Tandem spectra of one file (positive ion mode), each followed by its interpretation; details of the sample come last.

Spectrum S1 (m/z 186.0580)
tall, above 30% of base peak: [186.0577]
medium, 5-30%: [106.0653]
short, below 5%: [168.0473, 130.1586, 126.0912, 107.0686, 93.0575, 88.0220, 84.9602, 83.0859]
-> Tentative composition C8H12NO2S+. Retention 317 s.
Fragment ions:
- 83.0859 = C6H11+
- 88.0220 = C3H6NS+
- 93.0575 = C6H7N+•
- 106.0653 = C7H8N+
- 126.0912 = C7H12NO+
- 168.0473 = C8H10NOS+
- 186.0577 = C8H12NO2S+ (precursor)

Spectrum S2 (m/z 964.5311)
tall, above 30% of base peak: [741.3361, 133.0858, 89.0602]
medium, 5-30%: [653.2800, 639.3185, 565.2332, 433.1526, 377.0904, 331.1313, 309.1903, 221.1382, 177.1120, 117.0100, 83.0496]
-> Low-mass fragments fit 133.0858 C6H13O3+, 89.0602 C4H9O2+, 83.0496 C5H7O+. Often a marker: 133.0858 (polyethylene glycol unit), 89.0602 (polyethylene glycol unit); isomers are possible. Retention 320 s.

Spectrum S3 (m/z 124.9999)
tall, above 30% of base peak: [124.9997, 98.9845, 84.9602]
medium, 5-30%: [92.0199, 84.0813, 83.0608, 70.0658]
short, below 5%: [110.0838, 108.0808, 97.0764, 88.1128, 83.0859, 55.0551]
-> No confident match or formula. Retention 303 s.

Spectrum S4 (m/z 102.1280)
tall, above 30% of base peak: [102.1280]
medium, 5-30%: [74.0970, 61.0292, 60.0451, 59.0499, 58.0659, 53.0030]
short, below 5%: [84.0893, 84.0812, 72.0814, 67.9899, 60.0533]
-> Tentative composition C6H16N+. Retention 306 s.

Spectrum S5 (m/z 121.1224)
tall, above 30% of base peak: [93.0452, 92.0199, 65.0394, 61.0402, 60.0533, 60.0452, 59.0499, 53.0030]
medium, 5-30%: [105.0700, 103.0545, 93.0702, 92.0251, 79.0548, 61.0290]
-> Not annotated. Retention 305 s.

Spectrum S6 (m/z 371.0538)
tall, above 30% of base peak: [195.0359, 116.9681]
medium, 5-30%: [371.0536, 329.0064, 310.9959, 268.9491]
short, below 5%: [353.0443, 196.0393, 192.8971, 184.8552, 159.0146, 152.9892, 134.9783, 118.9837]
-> Reads as metal adduct ion. Retention 312 s.

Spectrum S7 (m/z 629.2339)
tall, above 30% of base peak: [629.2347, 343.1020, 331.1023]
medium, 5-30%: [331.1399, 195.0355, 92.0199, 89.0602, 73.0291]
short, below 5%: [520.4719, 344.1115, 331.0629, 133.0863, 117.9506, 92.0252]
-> Low-mass fragments fit 89.0602 C4H9O2+, 73.0291 C3H5O2+. Retention 312 s.

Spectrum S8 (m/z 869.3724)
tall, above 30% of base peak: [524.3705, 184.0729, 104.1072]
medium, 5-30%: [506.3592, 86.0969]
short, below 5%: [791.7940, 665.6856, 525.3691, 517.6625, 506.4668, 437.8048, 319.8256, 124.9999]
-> Low-mass fragments fit 104.1072 C5H14NO+, 86.0969 C5H12N+. Often a marker: 104.1072 (choline); isomers are possible. Retention 305 s.

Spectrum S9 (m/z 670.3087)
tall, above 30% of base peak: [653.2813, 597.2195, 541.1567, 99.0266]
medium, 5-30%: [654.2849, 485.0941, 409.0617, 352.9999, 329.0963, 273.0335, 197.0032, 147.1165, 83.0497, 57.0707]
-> Low-mass fragments fit 83.0497 C5H7O+. Retention 315 s.

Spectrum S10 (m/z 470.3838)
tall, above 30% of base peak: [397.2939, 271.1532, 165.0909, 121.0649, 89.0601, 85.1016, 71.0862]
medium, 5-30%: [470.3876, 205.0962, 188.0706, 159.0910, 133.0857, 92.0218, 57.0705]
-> Likely formula C27H48O5 ([M+NH4]+, ion C27H52NO5+). A better scan would help confirm this. Retention 314 s.
Fragment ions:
- 57.0705 = C4H9+
- 71.0862 = C5H11+
- 85.1016 = C6H13+
- 121.0649 = C8H9O+
- 165.0909 = C10H13O2+
- 470.3876 = C27H52NO5+ (precursor)

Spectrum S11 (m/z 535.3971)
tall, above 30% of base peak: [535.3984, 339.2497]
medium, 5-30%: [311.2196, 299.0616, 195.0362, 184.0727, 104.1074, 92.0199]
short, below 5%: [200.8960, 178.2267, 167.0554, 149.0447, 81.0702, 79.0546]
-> Tentative composition C32H55O6+. A better scan would help confirm this. Retention 314 s.

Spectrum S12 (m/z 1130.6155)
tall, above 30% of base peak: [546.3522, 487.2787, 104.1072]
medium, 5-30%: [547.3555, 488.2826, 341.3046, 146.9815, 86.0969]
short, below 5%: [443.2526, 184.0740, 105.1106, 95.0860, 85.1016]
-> Low-mass fragments fit 104.1072 C5H14NO+, 86.0969 C5H12N+. Often a marker: 104.1072 (choline); isomers are possible. Retention 307 s.

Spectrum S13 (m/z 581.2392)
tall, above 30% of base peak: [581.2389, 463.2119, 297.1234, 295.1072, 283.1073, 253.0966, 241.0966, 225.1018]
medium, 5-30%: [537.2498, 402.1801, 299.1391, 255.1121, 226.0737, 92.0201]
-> Tentative composition C33H33N4O6+. Retention 309 s.

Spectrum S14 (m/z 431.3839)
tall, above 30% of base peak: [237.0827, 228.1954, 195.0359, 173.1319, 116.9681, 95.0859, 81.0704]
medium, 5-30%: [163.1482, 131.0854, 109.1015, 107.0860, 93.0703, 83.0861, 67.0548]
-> Low-mass fragments fit 163.1482 C12H19+, 131.0854 C10H11+, 109.1015 C8H13+, 107.0860 C8H11+, 95.0859 C7H11+, 93.0703 C7H9+, 83.0861 C6H11+, 81.0704 C6H9+, 67.0548 C5H7+. Retention 322 s.

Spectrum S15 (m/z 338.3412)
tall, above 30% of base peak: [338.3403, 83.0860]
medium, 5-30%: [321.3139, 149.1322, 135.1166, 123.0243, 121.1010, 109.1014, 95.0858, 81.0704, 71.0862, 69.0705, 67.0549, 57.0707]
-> Tentative formulas, best first: C22H44NO+ 0.93. The first would be C22H43NO as [M+H]+. Under C22H44NO+: assigned ions: 149.1322 C11H17+, 135.1166 C10H15+, 121.1010 C9H13+, 109.1014 C8H13+, 95.0858 C7H11+, 83.0860 C6H11+, 81.0704 C6H9+, 71.0862 C5H11+, 69.0705 C5H9+, 67.0549 C5H7+, 57.0707 C4H9+. Retention 313 s.

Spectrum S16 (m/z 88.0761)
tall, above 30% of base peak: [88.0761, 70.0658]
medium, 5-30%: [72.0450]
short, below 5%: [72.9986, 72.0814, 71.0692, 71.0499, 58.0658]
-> Losses from the precursor: H2O to 70.0658. Low-mass fragments fit 72.0814 C4H10N+, 72.0450 C3H6NO+, 70.0658 C4H8N+. Often a marker: 70.0658 (proline immonium); isomers are possible. Retention 308 s.

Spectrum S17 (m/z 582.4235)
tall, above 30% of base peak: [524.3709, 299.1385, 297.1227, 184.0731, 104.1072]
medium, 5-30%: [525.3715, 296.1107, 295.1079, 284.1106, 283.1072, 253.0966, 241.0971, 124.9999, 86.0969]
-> Low-mass fragments fit 104.1072 C5H14NO+, 86.0969 C5H12N+. Often a marker: 104.1072 (choline); isomers are possible. Retention 306 s.

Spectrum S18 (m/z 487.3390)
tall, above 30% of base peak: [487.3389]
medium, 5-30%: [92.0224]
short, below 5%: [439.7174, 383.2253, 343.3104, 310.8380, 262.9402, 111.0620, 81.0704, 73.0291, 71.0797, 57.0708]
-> Low-mass fragments fit 81.0704 C6H9+, 73.0291 C3H5O2+. Retention 311 s.

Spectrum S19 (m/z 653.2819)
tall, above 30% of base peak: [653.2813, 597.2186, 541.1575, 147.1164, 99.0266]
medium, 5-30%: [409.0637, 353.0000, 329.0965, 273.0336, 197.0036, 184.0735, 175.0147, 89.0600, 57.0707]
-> Low-mass fragments fit 89.0600 C4H9O2+. Often a marker: 89.0600 (polyethylene glycol unit); isomers are possible. Retention 316 s.

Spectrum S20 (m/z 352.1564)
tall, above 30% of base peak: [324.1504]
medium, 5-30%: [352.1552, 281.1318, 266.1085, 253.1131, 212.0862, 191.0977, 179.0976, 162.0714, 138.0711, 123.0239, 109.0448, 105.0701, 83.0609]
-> Low-mass fragments fit 105.0701 C8H9+, 83.0609 C4H7N2+. Retention 313 s.

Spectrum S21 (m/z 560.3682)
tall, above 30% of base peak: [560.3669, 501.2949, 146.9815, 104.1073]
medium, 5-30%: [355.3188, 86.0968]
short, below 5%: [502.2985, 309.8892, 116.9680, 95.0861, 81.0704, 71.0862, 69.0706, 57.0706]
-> Tentatively the lipid LPC 19:0 (C27H56NO7P, [M+Na]+). Retention 321 s.
Fragment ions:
- 86.0968 = C5H12N+
- 104.1073 = C5H14NO+
- 146.9815 = C2H5NaO4P+
- 501.2949 = C24H47NaO7P+
- 560.3669 = C27H56NNaO7P+ (precursor)

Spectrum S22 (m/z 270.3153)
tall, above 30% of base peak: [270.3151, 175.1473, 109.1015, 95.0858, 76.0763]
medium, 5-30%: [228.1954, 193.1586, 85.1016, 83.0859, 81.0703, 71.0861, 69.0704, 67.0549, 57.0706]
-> Composition C18H40N+; not identified further. Retention 321 s.

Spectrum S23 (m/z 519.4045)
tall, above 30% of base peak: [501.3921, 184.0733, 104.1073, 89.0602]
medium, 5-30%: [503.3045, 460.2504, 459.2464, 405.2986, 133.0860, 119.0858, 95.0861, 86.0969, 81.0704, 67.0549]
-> Low-mass fragments fit 133.0860 C6H13O3+, 119.0858 C9H11+, 104.1073 C5H14NO+, 95.0861 C7H11+, 89.0602 C4H9O2+, 86.0969 C5H12N+, 81.0704 C6H9+, 67.0549 C5H7+. Often a marker: 133.0860 (polyethylene glycol unit), 104.1073 (choline), 89.0602 (polyethylene glycol unit); isomers are possible. Retention 311 s.

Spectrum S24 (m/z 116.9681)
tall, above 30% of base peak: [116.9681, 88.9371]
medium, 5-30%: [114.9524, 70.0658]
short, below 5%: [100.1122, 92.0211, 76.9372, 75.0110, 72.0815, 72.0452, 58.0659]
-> Reads as inorganic or metal-containing ion. Retention 304 s.

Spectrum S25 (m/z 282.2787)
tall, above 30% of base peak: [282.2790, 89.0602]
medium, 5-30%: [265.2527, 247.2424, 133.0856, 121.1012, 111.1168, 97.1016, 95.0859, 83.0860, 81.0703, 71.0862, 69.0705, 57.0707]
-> Composition C18H36NO+; not identified further. Retention 318 s.
Fragment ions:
- 57.0707 = C4H9+
- 69.0705 = C5H9+
- 71.0862 = C5H11+
- 81.0703 = C6H9+
- 83.0860 = C6H11+
- 95.0859 = C7H11+
- 97.1016 = C7H13+
- 111.1168 = C8H15+
- 121.1012 = C9H13+
- 247.2424 = C18H31+
- 265.2527 = C18H33O+
- 282.2790 = C18H36NO+ (precursor)

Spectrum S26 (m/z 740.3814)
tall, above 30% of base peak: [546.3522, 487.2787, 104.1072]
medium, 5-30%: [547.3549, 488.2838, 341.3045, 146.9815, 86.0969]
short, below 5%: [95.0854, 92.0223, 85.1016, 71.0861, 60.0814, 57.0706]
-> Low-mass fragments fit 104.1072 C5H14NO+, 86.0969 C5H12N+. Often a marker: 104.1072 (choline), 86.0969 (leucine or isoleucine immonium); isomers are possible. Retention 304 s.

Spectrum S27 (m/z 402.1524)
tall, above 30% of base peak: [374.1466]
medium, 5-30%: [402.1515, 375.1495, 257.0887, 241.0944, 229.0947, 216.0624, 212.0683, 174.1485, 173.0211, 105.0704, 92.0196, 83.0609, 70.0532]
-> Low-mass fragments fit 105.0704 C8H9+, 83.0609 C4H7N2+. Retention 307 s.

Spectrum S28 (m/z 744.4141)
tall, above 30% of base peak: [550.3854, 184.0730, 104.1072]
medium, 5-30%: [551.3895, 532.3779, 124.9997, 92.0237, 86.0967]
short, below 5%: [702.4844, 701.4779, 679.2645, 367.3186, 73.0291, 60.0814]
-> Low-mass fragments fit 104.1072 C5H14NO+, 86.0967 C5H12N+. Often a marker: 104.1072 (choline); isomers are possible. Retention 308 s.

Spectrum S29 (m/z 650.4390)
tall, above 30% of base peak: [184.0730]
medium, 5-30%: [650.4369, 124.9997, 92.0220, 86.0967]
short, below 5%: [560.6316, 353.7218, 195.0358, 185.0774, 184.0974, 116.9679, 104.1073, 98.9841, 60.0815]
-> Tentatively the lipid PC 25:1;O (C33H65NO9P, [M]+). Retention 314 s.
Fragment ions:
- 86.0967 = C5H12N+
- 124.9997 = C2H6O4P+
- 184.0730 = C5H15NO4P+
- 650.4369 = C33H65NO9P+ (precursor)

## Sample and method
MS platform: Q-Exactive MS
Study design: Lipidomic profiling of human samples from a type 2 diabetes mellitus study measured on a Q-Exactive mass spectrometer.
Sample metadata: run type: pooled QC
Study: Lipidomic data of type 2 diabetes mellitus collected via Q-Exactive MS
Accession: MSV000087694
